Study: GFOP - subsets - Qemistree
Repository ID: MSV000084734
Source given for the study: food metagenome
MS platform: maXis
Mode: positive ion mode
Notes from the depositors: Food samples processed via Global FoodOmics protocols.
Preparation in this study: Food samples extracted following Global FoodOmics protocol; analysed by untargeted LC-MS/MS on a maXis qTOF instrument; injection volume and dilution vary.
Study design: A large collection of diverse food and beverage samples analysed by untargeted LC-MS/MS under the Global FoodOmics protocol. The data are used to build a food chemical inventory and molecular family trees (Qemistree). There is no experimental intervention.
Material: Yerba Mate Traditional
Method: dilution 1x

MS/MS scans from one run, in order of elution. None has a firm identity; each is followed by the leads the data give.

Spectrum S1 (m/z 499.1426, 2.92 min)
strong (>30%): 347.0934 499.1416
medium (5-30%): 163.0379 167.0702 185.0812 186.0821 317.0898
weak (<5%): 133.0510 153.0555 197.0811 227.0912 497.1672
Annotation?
Composition C20H28NaO13+; not identified further. This scan alone may not settle the call.

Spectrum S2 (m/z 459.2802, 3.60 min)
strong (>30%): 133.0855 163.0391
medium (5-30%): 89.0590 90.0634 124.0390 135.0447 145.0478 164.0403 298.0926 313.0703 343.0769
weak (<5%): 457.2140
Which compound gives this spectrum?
Best ion formula, uncertain: C20H43O11+.
Peaks: 89.0590 C4H9O2+; 133.0855 C6H13O3+; 135.0447 C8H7O2+; 163.0391 C9H7O3+
Candidates for C20H42O11 [M+H]+, with the chance of each: decaethylene glycol, OCCOCCOCCOCCOCCOCCOCCOCCOCCOCCO (0.36); something else (0.64)

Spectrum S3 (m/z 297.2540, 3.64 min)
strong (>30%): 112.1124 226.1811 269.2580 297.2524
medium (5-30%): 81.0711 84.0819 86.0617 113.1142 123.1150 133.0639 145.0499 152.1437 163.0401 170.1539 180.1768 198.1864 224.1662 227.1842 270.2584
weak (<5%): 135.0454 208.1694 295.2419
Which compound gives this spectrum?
Best ion formula, uncertain: C17H33N2O2+. This ion alone may not settle the call.
Peaks: 112.1124 C7H14N+; 152.1437 C10H18N+; 170.1539 C10H20NO+; 198.1864 C12H24NO+ (loss of C5H9NO); 208.1694 C13H22NO+ (loss of C4H11NO); 226.1811 C13H24NO2+ (loss of C4H9N); 297.2524 C17H33N2O2+ (precursor)

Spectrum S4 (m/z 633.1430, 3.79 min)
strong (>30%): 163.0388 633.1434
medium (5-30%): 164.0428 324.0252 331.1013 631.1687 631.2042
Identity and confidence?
Tentatively RUTIN, CC1OC(OCC2OC(Oc3c(-c4ccc(O)c(O)c4)oc4cc(O)cc(O)c4c3=O)C(O)C(O)C2O)C(O)C(O)C1O or a related isomer (C27H30O16, [M+Na]+).
Peaks: 163.0388 C9H7O3+; 324.0252 C15H9NaO7+•; 331.1013 C12H20NaO9+; 633.1434 C27H30NaO16+ (precursor)
Candidates for C27H30O16 [M+Na]+, with the chance of each: RUTIN, CC1OC(OCC2OC(Oc3c(-c4ccc(O)c(O)c4)oc4cc(O)cc(O)c4c3=O)C(O)C(O)C2O)C(O)C(O)C1O (0.55); CC1OC(OC2C(O)C(CO)OC(Oc3cc(O)c4c(=O)c(O)c(-c5ccc(O)c(O)c5)oc4c3)C2O)C(O)C(O)C1O (0.07); CC1OC(OCC2OC(Oc3c(-c4cccc(O)c4O)oc4cc(O)cc(O)c4c3=O)C(O)C(O)C2O)C(O)C(O)C1O (0.03); something else (0.35)

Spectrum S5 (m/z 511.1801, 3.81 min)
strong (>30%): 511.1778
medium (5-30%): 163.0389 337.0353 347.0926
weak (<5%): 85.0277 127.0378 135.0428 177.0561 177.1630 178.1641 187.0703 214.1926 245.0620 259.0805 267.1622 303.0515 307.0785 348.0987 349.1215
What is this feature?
Composition C22H32NaO12+; not identified further. This scan alone may not settle the call.

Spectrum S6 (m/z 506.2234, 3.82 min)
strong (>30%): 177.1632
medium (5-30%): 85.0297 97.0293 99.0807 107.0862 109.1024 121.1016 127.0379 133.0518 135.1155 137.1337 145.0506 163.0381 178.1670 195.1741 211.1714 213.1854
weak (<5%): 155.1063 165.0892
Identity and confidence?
Best ion formula, uncertain: C22H36NO12+. This ion alone may not settle the call.
Peaks: 97.0293 C5H5O2+; 99.0807 C6H11O+; 107.0862 C8H11+; 121.1016 C9H13+; 145.0506 C6H9O4+; 155.1063 C9H15O2+; 177.1632 C13H21+; 195.1741 C13H23O+; 213.1854 C13H25O2+

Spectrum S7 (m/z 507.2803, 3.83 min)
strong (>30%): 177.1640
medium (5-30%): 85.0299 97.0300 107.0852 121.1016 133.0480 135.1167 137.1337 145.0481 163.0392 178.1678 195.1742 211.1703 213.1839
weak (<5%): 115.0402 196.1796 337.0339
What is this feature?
C24H43O11+; most likely C24H42O11 as [M+H]+. No structure assigned.
Peaks: 107.0852 C8H11+; 121.1016 C9H13+; 135.1167 C10H15+; 137.1337 C10H17+; 163.0392 C9H7O3+; 177.1640 C13H21+; 195.1742 C13H23O+; 211.1703 C13H23O2+

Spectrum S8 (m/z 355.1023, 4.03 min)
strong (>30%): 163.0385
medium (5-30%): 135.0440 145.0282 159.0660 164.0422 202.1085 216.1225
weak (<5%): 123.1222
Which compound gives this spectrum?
Best ion formula, uncertain: C16H19O9+. This ion alone may not settle the call.
Peaks: 135.0440 C8H7O2+; 145.0282 C9H5O2+; 159.0660 C7H11O4+; 163.0385 C9H7O3+

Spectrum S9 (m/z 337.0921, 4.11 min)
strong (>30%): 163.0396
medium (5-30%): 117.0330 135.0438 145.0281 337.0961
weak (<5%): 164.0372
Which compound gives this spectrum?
C16H17O8+; most likely C16H16O8 as [M+H]+. No structure assigned. Likely class: Cinnamic acids and derivatives.
Peaks: 117.0330 C8H5O+; 135.0438 C8H7O2+; 145.0281 C9H5O2+; 163.0396 C9H7O3+; 337.0961 C16H17O8+ (precursor)
Candidates for C16H16O8 [M+H]+, with the chance of each: Dactylifric acid, O=C(C=Cc1ccc(O)c(O)c1)OC1C=C(C(=O)O)CC(O)C1O (0.14); 3-Caffeoylquinic acid lactone, O=C(C=Cc1ccc(O)c(O)c1)OC1CC2(O)CC(OC2=O)C1O (0.09); 4-o-caffeoylshikimic acid, O=C(C=Cc1ccc(O)c(O)c1)OC1C(O)C=C(C(=O)O)CC1O (0.07); O=C(C=Cc1ccc(O)c(O)c1)OC12CC(O)C(O)C(C1)OC2=O (0.05); something else (0.65)

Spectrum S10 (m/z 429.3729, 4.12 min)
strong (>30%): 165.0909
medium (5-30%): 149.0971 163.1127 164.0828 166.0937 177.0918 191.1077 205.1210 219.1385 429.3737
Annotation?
C29H49O2+; most likely C29H48O2 as [M+H]+. No structure assigned.
Peaks: 149.0971 C10H13O+; 163.1127 C11H15O+; 164.0828 C10H12O2+•; 165.0909 C10H13O2+; 177.0918 C11H13O2+; 191.1077 C12H15O2+; 219.1385 C14H19O2+; 429.3737 C29H49O2+ (precursor)
Candidates for C29H48O2 [M+H]+, with the chance of each: C=C(C)CCCC(C)CCCC(C)CCCC1(C)CCc2c(C)c(O)c(C)c(C)c2O1 (0.30); C=C(C)C(CCC(C)CCCC(C)C)CCC1(C)CCc2c(C)c(O)c(C)c(C)c2O1 (0.03); something else (0.67)

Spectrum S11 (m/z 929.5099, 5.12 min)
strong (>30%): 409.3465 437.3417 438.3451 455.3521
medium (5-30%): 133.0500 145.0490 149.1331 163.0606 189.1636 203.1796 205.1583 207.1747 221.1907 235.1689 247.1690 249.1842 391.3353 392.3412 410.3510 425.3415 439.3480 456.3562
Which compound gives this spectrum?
C47H77O18+; most likely C47H76O18 as [M+H]+. No structure assigned.
Peaks: 133.0500 C5H9O4+; 145.0490 C6H9O4+; 149.1331 C11H17+; 163.0606 C6H11O5+; 189.1636 C14H21+; 203.1796 C15H23+; 205.1583 C14H21O+; 207.1747 C14H23O+; 221.1907 C15H25O+; 235.1689 C15H23O2+; 247.1690 C16H23O2+; 391.3353 C29H43+; 409.3465 C29H45O+; 425.3415 C29H45O2+; 437.3417 C30H45O2+; 455.3521 C30H47O3+
Candidates for C47H76O18 [M+H]+, with the chance of each: Medicoside F, CC1(C)CCC2(C(=O)OC3OC(CO)C(O)C(O)C3O)CCC3(C)C(=CCC4C5(C)CCC(OC6OCC(O)C(O)C6OC6OC(CO)C(O)C(O)C6O)C(C)(CO)C5CCC43C)C2C1 (0.04); CC1(C)CCC2(C(=O)O)CCC3(C)C(=CCC4C5(C)CCC(OC6OCC(O)C(O)C6OC6OC(CO)C(O)C(OC7OC(CO)C(O)C(O)C7O)C6O)C(C)(CO)C5CCC43C)C2C1 (0.04); CC1(C)CCC2(C(=O)O)CCC3(C)C(=CCC4C5(C)CCC(OC6OCC(OC7OC(CO)C(OC8OC(CO)C(O)C(O)C8O)C(O)C7O)C(O)C6O)C(C)(CO)C5CCC43C)C2C1 (0.04); something else (0.88)

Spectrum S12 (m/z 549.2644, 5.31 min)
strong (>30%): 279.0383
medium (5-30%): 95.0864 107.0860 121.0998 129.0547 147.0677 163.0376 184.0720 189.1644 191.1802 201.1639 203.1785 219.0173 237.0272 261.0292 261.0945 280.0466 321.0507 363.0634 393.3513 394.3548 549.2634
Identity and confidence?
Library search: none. No formula scored well. Fragments with one fitting formula: 129.0547 C6H9O3+, 107.0860 C8H11+.

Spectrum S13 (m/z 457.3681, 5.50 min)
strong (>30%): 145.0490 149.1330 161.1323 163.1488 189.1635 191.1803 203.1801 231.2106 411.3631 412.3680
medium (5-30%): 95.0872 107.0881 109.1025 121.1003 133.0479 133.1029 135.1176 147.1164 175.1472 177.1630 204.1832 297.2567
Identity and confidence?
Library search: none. Candidate ion formulas, none certain: C30H49O3+, score 0.96. Assuming C30H49O3+: main product ions: 411.3631 C29H47O+, 231.2106 C17H27+, 203.1801 C15H23+, 191.1803 C14H23+, 189.1635 C14H21+, 163.1488 C12H19+, 161.1323 C12H17+, 149.1330 C11H17+, 147.1164 C11H15+, 135.1176 C10H15+. Mass differences fit CH2O2 to 411.3631.

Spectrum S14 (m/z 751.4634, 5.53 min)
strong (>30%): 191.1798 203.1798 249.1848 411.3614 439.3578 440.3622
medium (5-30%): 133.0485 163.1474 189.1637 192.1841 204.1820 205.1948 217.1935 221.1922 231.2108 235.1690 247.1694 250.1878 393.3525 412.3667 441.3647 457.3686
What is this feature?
C41H67O12+; most likely C41H66O12 as [M+H]+. No structure assigned.
Peaks: 163.1474 C12H19+; 189.1637 C14H21+; 191.1798 C14H23+; 203.1798 C15H23+; 205.1948 C15H25+; 231.2108 C17H27+; 235.1690 C15H23O2+; 247.1694 C16H23O2+; 249.1848 C16H25O2+; 393.3525 C29H45+; 411.3614 C29H47O+; 439.3578 C30H47O2+; 457.3686 C30H49O3+
Candidates for C41H66O12 [M+H]+, with the chance of each: Saponin PE, CC1(C)CCC2(C(=O)O)CCC3(C)C(=CCC4C5(C)CCC(OC6OCC(O)C(O)C6OC6OC(CO)C(O)C(O)C6O)C(C)(C)C5CCC43C)C2C1 (0.15); CC1(C)CCC2(C(=O)OC3OC(COC4OCC(O)C(O)C4O)C(O)C(O)C3O)CCC3(C)C(=CCC4C5(C)CCC(O)C(C)(C)C5CCC43C)C2C1 (0.04); CC1(C)CCC2(C(=O)O)CCC3(C)C(=CCC4C5(C)CCC(OC6OC(COC7OC(CO)C(O)C7O)C(O)C(O)C6O)C(C)(C)C5CCC43C)C2C1 (0.03); Oleanolic acid 3-[glucosyl-(1->4)-xyloside], CC1(C)CCC2(C(=O)O)CCC3(C)C(=CCC4C5(C)CCC(OC6OCC(OC7OC(CO)C(O)C(O)C7O)C(O)C6O)C(C)(C)C5CCC43C)C2C1 (0.03); something else (0.75)

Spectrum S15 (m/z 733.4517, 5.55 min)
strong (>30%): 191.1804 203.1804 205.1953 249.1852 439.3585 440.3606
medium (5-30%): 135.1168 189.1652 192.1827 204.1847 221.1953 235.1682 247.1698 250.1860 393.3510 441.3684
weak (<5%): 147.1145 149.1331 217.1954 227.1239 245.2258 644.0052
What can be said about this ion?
C41H65O11+; most likely C41H66O12 as [M+H-H2O]+. No structure assigned.
Peaks: 135.1168 C10H15+; 149.1331 C11H17+; 191.1804 C14H23+; 203.1804 C15H23+; 205.1953 C15H25+; 217.1954 C16H25+; 245.2258 C18H29+; 247.1698 C16H23O2+; 249.1852 C16H25O2+; 393.3510 C29H45+; 439.3585 C30H47O2+
Candidates for C41H66O12 [M+H-H2O]+, with the chance of each: Saponin PE, CC1(C)CCC2(C(=O)O)CCC3(C)C(=CCC4C5(C)CCC(OC6OCC(O)C(O)C6OC6OC(CO)C(O)C(O)C6O)C(C)(C)C5CCC43C)C2C1 (0.08); Oleanolic acid 3-[glucosyl-(1->4)-xyloside], CC1(C)CCC2(C(=O)O)CCC3(C)C(=CCC4C5(C)CCC(OC6OCC(OC7OC(CO)C(O)C(O)C7O)C(O)C6O)C(C)(C)C5CCC43C)C2C1 (0.03); CC1(C)CCC2(C(=O)OC3OC(CO)C(O)C(O)C3O)CCC3(C)C(=CCC4C5(C)CCC(OC6OCC(O)C(O)C6O)C(C)(C)C5CCC43C)C2C1 (0.03); something else (0.86)

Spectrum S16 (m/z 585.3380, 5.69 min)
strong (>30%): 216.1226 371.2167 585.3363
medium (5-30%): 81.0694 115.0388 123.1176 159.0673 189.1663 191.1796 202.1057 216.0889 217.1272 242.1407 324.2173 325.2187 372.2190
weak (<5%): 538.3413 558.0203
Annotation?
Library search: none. No formula scored well. Fragments with one fitting formula: 115.0388 C5H7O3+, 81.0694 C6H9+.

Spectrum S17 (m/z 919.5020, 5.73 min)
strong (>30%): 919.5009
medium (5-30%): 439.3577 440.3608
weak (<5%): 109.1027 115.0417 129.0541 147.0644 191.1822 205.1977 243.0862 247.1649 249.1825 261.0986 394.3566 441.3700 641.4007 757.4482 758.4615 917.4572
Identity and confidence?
C47H76NaO16+; most likely C47H76O16 as [M+Na]+. No structure assigned.
Peaks: 129.0541 C6H9O3+; 147.0644 C6H11O4+; 243.0862 C11H15O6+; 249.1825 C14H26NaO2+; 439.3577 C30H47O2+; 441.3700 C28H50NaO2+; 757.4482 C41H66NaO11+; 758.4615 C43H66O11+•; 919.5009 C47H76NaO16+ (precursor)
Candidates for C47H76O16 [M+Na]+, with the chance of each: CC1OC(OC2C(OC3CCC4(C)C(CCC5(C)C4CC=C4C6CC(C)(C)CCC6(C(=O)O)CCC45C)C3(C)C)OCC(O)C2O)C(O)C(O)C1OC1OC(CO)C(O)C(O)C1O (0.07); CC1OC(OC2C(CO)OC(OC3CCC4(C)C(CCC5(C)C4CC=C4C6CC(C)(C)CCC6(C(=O)O)CCC45C)C3(C)C)C(O)C2O)C(OC2OCC(O)C(O)C2O)C(O)C1O (0.06); CC1OC(OC2CCC3(C)C(CCC4(C)C3CC=C3C5CC(C)(C)CCC5(C(=O)OC5OC(CO)C(O)C(O)C5O)CCC34C)C2(C)C)C(O)C(O)C1OC1OCC(O)C(O)C1O (0.05); CC1OC(OC2CCC3(C)C(CCC4(C)C3CC=C3C5CC(C)(C)CCC5(C(=O)OC5OC(CO)C(O)C(O)C5O)CCC34C)C2(C)C)C(OC2OC(CO)C(O)C2O)C(O)C1O (in silico) (0.03); something else (0.79)

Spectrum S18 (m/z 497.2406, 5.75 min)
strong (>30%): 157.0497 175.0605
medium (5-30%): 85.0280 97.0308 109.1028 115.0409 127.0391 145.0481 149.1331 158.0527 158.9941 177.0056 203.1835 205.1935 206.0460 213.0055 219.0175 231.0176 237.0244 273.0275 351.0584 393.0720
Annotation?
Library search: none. No formula scored well. Fragments with one fitting formula: 157.0497 C7H9O4+, 149.1331 C11H17+, 127.0391 C6H7O3+, 85.0280 C4H5O2+.

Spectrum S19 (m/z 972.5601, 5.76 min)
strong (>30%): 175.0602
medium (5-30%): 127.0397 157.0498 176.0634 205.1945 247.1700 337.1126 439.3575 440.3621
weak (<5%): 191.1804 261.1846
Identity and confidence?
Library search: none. No formula scored well. Fragments with one fitting formula: 157.0498 C7H9O4+, 127.0397 C6H7O3+.

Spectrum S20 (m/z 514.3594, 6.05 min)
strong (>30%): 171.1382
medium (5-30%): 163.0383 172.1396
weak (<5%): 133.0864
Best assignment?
Tentatively CCCCCCCC(=O)OCCOCCOCCOCCOCCOCCOCCOCCO (C24H48O10, [M+NH4]+).
Peaks: 133.0864 C6H13O3+; 163.0383 C9H7O3+; 171.1382 C10H19O2+
Candidates for C24H48O10 [M+NH4]+, with the chance of each: CCCCCCCC(=O)OCCOCCOCCOCCOCCOCCOCCOCCO (0.67); something else (0.33)

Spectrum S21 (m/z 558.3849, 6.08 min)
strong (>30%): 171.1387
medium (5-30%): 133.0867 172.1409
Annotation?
Best ion formula, uncertain: C26H56NO11+.
Peaks: 133.0867 C6H13O3+; 171.1387 C10H19O2+
Candidates for C26H52O11 [M+NH4]+, with the chance of each: CCCCCCCC(=O)OCCOCCOCCOCCOCCOCCOCCOCCOCCO (0.22); CCCCC(CC)C(=O)OCCOCCOCCOCCOCCOCCOCCOCCOCCO (0.05); something else (0.73)

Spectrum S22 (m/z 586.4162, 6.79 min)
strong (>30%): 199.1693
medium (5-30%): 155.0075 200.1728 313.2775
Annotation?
Likely CCCCCCCCCC(=O)OCCOCCOCCOCCOCCOCCOCCOCCOCCO (C28H56O11, [M+NH4]+). Likely class: Fatty Acyls.
Peaks: 199.1693 C12H23O2+ (piece *CCOC(=O)CCCCCCCCC)
Candidates for C28H56O11 [M+NH4]+, with the chance of each: CCCCCCCCCC(=O)OCCOCCOCCOCCOCCOCCOCCOCCOCCO (0.70); something else (0.30)
